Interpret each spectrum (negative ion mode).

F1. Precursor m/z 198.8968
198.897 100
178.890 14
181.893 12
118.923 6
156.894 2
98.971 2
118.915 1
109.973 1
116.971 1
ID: Likely inorganic or metal-containing ion. Confidence 0.80. Elutes at 4.8 min. Collision energy 32.5.

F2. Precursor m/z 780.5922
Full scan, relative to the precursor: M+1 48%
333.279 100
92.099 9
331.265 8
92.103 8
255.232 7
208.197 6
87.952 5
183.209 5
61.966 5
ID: Ion C45H83NO7P-, likely [M-H]- of C45H84NO7P; structure open. Likely class: Glycerophospholipids. This scan alone may not settle the call. Confidence 0.92. Elutes at 3.6 min. Collision energy 32.5.
Assigned peaks: m/z 255.232 C16H31O2-; m/z 333.279 C22H37O2-

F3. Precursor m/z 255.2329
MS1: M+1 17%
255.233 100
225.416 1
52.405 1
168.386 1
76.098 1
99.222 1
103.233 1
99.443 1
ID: The ion is C16H31O2-. This scan alone may not settle the call. Elutes at 5.0 min. Collision energy 32.5.

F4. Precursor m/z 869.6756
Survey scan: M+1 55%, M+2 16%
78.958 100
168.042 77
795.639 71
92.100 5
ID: The ion is C49H94N2O8P-. Likely class: Sphingolipids. Confidence 1.00. Elutes at 3.5 min. Collision energy 32.5.
Assigned peaks: m/z 168.042 C4H11NO4P-; m/z 795.639 C46H88N2O6P- (C3H6O2 lost)

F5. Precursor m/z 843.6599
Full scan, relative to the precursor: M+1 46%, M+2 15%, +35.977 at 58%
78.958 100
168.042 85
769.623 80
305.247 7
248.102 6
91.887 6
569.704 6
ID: Best ion formula, uncertain: C47H92N2O8P-. Likely class: Sphingolipids. Confidence 0.82. Elutes at 3.5 min. Collision energy 32.5.
Assigned peaks: m/z 168.042 C4H11NO4P-; m/z 305.247 C20H33O2-; m/z 769.623 C44H86N2O6P- (C3H6O2 lost)

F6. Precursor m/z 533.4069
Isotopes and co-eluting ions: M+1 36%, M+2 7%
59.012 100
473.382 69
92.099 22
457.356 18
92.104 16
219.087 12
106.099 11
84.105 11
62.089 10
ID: Best ion formula, uncertain: C30H53N4O4-. This scan alone may not settle the call. Confidence 0.81. Elutes at 4.0 min. Collision energy 32.5.
Chance of each structure for C30H54N4O4 [M-H]-: 0.16 CNCC(CCC1CCC(O)C(C)N1)CC1C#CCC2CC(C)(CCN2)NCC(O)(CC(=O)O)CCCC1; 0.84 none of these
Assigned peaks: m/z 106.099 C3H12N3O-; m/z 219.087 C10H11N4O2-; m/z 457.356 C29H47NO3-•

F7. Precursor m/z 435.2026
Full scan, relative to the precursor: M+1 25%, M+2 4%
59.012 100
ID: Best ion formula, uncertain: C23H31O8-. This scan alone may not settle the call. Elutes at 4.6 min. Collision energy 32.5.

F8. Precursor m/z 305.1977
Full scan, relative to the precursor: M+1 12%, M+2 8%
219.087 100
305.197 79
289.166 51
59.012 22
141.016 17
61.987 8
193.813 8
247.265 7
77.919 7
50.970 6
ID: Formula candidates: C15H29O6- (score 0.42, explains 44%). Elutes at 4.3 min. Collision energy 32.5.

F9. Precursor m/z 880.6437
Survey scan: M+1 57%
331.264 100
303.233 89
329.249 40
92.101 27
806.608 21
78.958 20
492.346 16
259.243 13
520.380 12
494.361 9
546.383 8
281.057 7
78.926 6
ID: Tentatively the lipid PC O-40:5 (C48H88NO7P, [M+CH3COO]-). Confidence 0.60. Elutes at 3.5 min. Collision energy 32.5.
Assigned peaks: m/z 281.057 C13H14O5P-; m/z 303.233 C20H31O2-; m/z 331.264 C22H35O2-; m/z 492.346 C25H51NO6P-; m/z 494.361 C25H53NO6P-

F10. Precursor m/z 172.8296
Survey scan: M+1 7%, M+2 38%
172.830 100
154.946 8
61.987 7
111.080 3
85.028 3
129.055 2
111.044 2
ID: Likely inorganic or metal-containing ion. Confidence 0.80. Elutes at 4.7 min. Collision energy 32.5.

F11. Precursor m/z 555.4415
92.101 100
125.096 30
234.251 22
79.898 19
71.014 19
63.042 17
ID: Best ion formula, uncertain: C36H59O4-. Some main peaks are unassigned, so the spectrum may be mixed. Elutes at 3.4 min. Collision energy 32.5.

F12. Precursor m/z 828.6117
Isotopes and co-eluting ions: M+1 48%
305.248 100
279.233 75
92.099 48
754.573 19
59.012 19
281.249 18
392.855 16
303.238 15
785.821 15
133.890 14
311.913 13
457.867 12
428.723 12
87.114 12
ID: Ion C46H87NO9P-, likely [M+CH3COO]- of C44H84NO7P; structure open. Elutes at 3.4 min. Collision energy 32.5.

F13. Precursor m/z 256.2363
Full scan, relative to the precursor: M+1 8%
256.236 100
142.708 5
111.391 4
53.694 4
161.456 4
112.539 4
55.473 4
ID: Best ion formula, uncertain: C16H31O2-. The selected precursor is its M+1 isotope peak. Elutes at 4.8 min. Collision energy 32.5.

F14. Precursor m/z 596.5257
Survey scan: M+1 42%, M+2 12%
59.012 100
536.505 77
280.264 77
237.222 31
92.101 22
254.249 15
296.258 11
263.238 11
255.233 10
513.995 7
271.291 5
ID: Tentatively the lipid Cer 34:1;O2 (C34H67NO3, [M+CH3COO]-). Confidence 0.55. Elutes at 3.4 min. Collision energy 32.5.
Assigned peaks: m/z 237.222 C16H29O-; m/z 255.233 C16H31O2-; m/z 280.264 C18H34NO-; m/z 296.258 C18H34NO2-; m/z 536.505 C34H66NO3- (C2H4O2 lost)

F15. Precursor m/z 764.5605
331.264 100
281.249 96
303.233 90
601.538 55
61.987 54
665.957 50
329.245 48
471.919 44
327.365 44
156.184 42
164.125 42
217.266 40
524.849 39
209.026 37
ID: Best ion formula, uncertain: C44H79NO7P-. The spectrum may be mixed. Elutes at 3.5 min. Collision energy 32.5.

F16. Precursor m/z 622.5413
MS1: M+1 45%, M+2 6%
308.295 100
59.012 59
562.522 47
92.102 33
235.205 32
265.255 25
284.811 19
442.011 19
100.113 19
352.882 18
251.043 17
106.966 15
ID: Best ion formula, uncertain: C38H72NO5-. This scan alone may not settle the call. Elutes at 3.5 min. Collision energy 32.5.

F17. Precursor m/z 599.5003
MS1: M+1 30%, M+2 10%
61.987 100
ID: Likely inorganic or metal-containing ion. Confidence 0.65. Elutes at 3.4 min. Collision energy 32.5.

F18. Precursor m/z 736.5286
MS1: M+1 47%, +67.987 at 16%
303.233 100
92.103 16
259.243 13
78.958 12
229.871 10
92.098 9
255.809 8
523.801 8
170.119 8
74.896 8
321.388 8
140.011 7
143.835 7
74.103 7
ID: Ion C42H75NO7P-, likely [M-H]- of C42H76NO7P; structure open. Likely class: Glycerophospholipids. Confidence 0.73. Elutes at 3.4 min. Collision energy 32.5.
Assigned peaks: m/z 140.011 C2H7NO4P-; m/z 170.119 C9H16NO2-; m/z 303.233 C20H31O2-

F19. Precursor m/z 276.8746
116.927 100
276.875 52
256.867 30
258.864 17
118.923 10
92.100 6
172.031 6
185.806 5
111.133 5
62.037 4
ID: Likely inorganic or metal-containing ion. Confidence 0.80. Elutes at 4.8 min. Collision energy 32.5.

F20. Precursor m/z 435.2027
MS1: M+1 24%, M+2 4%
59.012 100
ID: Best ion formula, uncertain: C23H31O8-. Elutes at 4.3 min. Collision energy 32.5.

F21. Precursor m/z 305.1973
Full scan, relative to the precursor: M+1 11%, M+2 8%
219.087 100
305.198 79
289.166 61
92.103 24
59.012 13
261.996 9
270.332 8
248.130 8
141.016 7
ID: Formula candidates: C16H25N4O2- (score 0.17, explains 57%). Elutes at 3.5 min. Collision energy 32.5.

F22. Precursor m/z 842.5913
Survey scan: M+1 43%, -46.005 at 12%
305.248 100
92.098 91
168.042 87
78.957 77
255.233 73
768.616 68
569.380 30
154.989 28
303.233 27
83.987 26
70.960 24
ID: Best ion formula, uncertain: C46H85NO10P-. Elutes at 3.4 min. Collision energy 32.5.

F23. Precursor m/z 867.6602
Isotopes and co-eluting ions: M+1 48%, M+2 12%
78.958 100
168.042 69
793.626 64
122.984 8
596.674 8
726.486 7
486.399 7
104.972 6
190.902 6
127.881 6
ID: The ion is C49H92N2O8P-. Elutes at 3.5 min. Collision energy 32.5.

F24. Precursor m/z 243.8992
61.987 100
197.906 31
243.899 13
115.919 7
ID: Likely inorganic or metal-containing ion. This scan alone may not settle the call. Confidence 0.78. Elutes at 4.7 min. Collision energy 32.5.

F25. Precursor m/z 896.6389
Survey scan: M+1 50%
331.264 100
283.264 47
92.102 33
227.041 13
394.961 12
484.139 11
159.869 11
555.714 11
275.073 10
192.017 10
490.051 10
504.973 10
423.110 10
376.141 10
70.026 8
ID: Best ion formula, uncertain: C50H91NO10P-. Elutes at 3.5 min. Collision energy 32.5.
Assigned peaks: m/z 283.264 C18H35O2-

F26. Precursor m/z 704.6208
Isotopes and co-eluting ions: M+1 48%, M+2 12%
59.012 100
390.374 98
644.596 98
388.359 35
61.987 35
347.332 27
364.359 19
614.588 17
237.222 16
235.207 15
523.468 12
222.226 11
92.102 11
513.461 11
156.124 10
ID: The ion is C44H82NO5-. Likely class: Sphingolipids. Confidence 1.00. Elutes at 3.6 min. Collision energy 32.5.
Assigned peaks: m/z 235.207 C16H27O-; m/z 237.222 C16H29O-; m/z 347.332 C24H43O-; m/z 390.374 C26H48NO-; m/z 614.588 C41H76NO2- (C3H6O3 lost); m/z 644.596 C42H78NO3- (C2H4O2 lost)

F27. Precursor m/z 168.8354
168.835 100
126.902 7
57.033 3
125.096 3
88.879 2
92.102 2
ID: Likely inorganic or metal-containing ion. This scan alone may not settle the call. Confidence 0.78. Elutes at 4.7 min. Collision energy 32.5.

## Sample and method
Source: Homo sapiens
Acquired on: Thermo Q Exactive Orbitrap
Study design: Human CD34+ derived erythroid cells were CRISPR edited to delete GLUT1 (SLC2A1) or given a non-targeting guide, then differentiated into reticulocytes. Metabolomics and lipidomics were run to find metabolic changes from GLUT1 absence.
Preparation in this study: 10 million reticulocytes extracted in cold MeOH:MeCN:H2O (5:3:2); UHPLC-MS on Thermo Q Exactive, positive and negative polarity, metabolomics and lipidomics; LipidSearch for lipids.
Extract: MeOH:MeCN:H2O (5:3:2)
Method: lipidomics, negative mode
Material: cultured CD34+-derived reticulocytes
Data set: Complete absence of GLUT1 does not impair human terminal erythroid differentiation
